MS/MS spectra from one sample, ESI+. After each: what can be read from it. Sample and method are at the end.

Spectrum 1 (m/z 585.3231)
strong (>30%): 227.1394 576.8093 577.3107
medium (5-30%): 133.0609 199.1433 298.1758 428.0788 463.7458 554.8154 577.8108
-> The ion is C26H45N6O9+. This scan alone may not settle the call. Much of the strong signal is not assigned to this ion. RT = 4.0 min

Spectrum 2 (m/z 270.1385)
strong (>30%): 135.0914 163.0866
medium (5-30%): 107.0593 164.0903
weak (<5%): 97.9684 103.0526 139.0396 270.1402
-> No annotation. RT = 1.8 min

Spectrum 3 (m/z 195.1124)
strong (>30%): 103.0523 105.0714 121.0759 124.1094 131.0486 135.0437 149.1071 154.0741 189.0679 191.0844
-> Best ion formula, uncertain: C10H15N2O2+. This scan alone may not settle the call. RT = 4.9 min

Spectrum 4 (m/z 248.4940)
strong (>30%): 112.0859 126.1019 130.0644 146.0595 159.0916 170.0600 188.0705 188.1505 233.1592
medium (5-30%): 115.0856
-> Not annotated. RT = 4.4 min

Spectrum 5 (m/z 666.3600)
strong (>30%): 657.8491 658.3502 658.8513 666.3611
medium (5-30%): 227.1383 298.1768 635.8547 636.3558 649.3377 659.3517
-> Losses from the precursor: NH3 to 649.3377. RT = 3.7 min

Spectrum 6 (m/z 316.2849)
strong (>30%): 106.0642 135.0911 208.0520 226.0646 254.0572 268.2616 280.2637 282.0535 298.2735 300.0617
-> Losses from the precursor: H2O to 298.2735, 2 H2O to 280.2637. RT = 8.0 min

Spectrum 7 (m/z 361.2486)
strong (>30%): 122.0592 [C7H8NO+] 135.0916 [C8H11N2+] 164.0706 [C9H10NO2+]
medium (5-30%): 106.0649 [C7H8N+] 110.0229 [C5H4NO2+] 118.0633 [C8H8N+] 121.1009 [C9H13+] 123.0633 165.0741 181.0969 [C9H13N2O2+]
-> Best ion formula, uncertain: C21H33N2O3+. RT = 8.1 min

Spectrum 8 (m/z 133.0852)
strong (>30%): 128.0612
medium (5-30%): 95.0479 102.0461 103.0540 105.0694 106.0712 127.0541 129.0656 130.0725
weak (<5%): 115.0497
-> Best ion formula, uncertain: C6H13O3+. Possibly formed in the source. Much of the strong signal is not assigned to this ion. RT = 8.4 min

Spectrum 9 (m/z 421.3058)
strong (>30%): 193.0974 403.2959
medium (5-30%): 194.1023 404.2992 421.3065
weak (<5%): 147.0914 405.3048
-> Losses from the precursor: H2O to 403.2959. Candidate ion formulas, none certain: C24H41N2O4+ 0.43. RT = 8.0 min

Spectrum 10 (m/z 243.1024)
strong (>30%): 105.0688
medium (5-30%): 103.0527 106.0724 117.0692 120.0799 154.0725
weak (<5%): 115.0537 152.0480 157.0634 195.0656
-> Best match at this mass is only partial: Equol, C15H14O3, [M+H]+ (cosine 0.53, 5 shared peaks). RT = 5.2 min

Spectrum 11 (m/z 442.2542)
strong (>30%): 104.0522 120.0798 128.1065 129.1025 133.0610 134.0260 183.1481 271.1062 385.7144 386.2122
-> Not annotated. RT = 4.1 min

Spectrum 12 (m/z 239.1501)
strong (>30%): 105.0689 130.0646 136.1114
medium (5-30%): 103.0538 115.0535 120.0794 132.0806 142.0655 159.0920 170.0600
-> Candidate ion formulas, none certain: C16H19N2+ 0.16. RT = 4.5 min

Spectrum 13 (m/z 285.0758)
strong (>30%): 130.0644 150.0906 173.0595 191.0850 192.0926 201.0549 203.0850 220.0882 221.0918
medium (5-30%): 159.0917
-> No confident match or formula. RT = 6.3 min

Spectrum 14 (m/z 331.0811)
strong (>30%): 242.0576 270.0530 273.0400 [C14H9O6+ (loss of C3H6O)] 298.0480 316.0579 331.0807 [C17H15O7+ precursor]
medium (5-30%): 105.0690 [C8H9+] 214.0620 227.0338 [C13H7O4+] 299.0511
-> Best ion formula, uncertain: C17H15O7+. RT = 8.2 min

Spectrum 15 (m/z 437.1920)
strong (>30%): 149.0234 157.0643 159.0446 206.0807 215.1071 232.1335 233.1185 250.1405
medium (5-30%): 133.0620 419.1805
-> Losses from the precursor: H2O to 419.1805. Candidate ion formulas, none certain: C22H30KN4O3+ 0.73; C21H29N2O8+ 0.09. The first would be C22H30N4O3 as [M+K]+. Under C22H30KN4O3+: fragment formulas: 419.1805 C22H28KN4O2+, 250.1405 C14H20NO3+, 232.1335 C14H18NO2+, 215.1071 C14H15O2+, 206.0807 C11H12NO3+, 159.0446 C10H7O2+, 157.0643 C11H9O+. RT = 6.4 min

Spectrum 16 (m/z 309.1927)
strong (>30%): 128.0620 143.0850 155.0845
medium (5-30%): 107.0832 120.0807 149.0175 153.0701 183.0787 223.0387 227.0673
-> No annotation. RT = 8.3 min

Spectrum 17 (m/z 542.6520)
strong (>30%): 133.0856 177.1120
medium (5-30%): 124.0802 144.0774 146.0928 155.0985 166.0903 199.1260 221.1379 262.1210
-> Not annotated. RT = 6.7 min

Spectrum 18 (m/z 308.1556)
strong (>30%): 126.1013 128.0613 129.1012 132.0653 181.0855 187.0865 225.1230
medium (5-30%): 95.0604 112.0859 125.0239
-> Fragments with one fitting formula: 95.0604 C5H7N2+. RT = 3.9 min

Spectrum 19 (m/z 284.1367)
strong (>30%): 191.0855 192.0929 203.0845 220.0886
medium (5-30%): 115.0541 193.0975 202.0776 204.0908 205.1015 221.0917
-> Likely calcium adduct ion: CaC10H25N2O3Na+. RT = 5.4 min

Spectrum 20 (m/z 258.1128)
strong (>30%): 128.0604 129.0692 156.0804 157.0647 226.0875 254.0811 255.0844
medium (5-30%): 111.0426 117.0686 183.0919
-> Losses from the precursor: CH4O to 226.0875, C5H7NO3 to 129.0692. RT = 8.6 min

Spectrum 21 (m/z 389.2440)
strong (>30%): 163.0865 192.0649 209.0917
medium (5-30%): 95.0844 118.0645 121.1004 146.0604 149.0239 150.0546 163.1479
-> Fragments with one fitting formula: 163.1479 C12H19+. Candidate ion formulas, none certain: C19H37N2O4S+ 0.18. RT = 9.0 min

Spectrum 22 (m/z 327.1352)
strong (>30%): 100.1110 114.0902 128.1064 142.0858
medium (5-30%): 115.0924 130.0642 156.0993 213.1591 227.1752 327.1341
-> Fragments with one fitting formula: 100.1110 C6H14N+. Candidate ion formulas, none certain: C15H23N2O4S+ 0.24. RT = 5.2 min

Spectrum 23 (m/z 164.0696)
strong (>30%): 117.0568 118.0638 [C8H8N+ (loss of CH2O2)] 119.0711 122.0595 [C7H8NO+ (loss of C2H2O)]
medium (5-30%): 115.0528 116.0471 [C8H6N+ (loss of CH4O2)] 120.0801 [C8H10N+ (loss of CO2)] 121.0763 129.0433 143.0732
-> Ion C9H10NO2+, likely [M+H]+ of C9H9NO2; structure open. RT = 1.7 min

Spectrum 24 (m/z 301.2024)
strong (>30%): 157.0646 [C11H9O+]
medium (5-30%): 128.0616 129.0692 [C10H9+] 129.1013 [C6H13N2O+] 158.0686 301.2023 [C17H25N4O+ precursor]
weak (<5%): 130.0719
-> Best ion formula, uncertain: C17H25N4O+. RT = 6.1 min

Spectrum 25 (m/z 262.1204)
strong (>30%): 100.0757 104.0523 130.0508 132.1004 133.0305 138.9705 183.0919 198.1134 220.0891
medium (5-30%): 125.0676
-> Candidate ion formulas, none certain: C10H20N3O3S+ 0.22. RT = 1.7 min

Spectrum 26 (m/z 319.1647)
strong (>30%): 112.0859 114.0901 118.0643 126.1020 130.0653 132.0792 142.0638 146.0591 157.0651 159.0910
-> Candidate ion formulas, none certain: C17H23N2O4+ 0.15. RT = 5.4 min

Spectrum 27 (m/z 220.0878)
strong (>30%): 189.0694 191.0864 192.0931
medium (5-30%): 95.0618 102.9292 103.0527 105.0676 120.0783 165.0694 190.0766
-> Losses from the precursor: CO to 192.0931, CH2O to 190.0766. RT = 2.0 min

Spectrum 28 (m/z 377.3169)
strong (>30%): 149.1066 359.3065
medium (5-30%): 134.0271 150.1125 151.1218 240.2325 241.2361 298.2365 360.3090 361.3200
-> Losses from the precursor: H2O to 359.3065. Candidate ion formulas, none certain: C23H41N2O2+ 0.27. RT = 8.8 min

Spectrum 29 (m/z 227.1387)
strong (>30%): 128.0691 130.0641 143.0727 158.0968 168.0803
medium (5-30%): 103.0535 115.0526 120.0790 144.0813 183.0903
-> Unknown. RT = 3.9 min

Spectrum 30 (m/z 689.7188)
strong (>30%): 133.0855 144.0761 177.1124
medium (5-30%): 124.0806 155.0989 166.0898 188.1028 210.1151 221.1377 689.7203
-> Not annotated. RT = 6.9 min

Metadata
Sample origin: Photorhabdus or Xenorhabdus
Acquired on: impact
Preparation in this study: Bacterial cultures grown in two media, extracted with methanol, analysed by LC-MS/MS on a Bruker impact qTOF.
Extract: methanol
Method: Bruker impact qTOF LC-MS/MS
Material: bacterial culture extract
Project: PhotoXeno Thai screen
